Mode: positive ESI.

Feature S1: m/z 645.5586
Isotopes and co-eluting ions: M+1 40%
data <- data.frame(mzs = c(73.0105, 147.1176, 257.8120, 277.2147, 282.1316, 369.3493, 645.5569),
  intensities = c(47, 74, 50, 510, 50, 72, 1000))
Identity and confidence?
Ion C43H74NaO2+, likely [M+Na]+ of C43H74O2; structure open. Class: Steroids and steroid derivatives. Elutes at 1143 s. CE 32.
Fragment ions: 645.5569 C43H74NaO2+ (precursor); 277.2147 C16H30NaO2+; 147.1176 C11H15+

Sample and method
Organism or sample type: Homo sapiens
MS platform: Thermo Q Exactive HF-X Orbitrap
Preparation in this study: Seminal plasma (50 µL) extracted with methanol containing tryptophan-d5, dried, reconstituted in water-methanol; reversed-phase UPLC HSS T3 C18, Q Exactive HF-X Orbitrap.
Material: seminal plasma
Birth outcome: Not-live birth
Clinical group: normal semen quality
This injection: seminal quality: NSQ; chromatography: Reversed phase; Acquity UPLC HSS T3 C18 (100 x 2.1mm, 1.8um)
Project: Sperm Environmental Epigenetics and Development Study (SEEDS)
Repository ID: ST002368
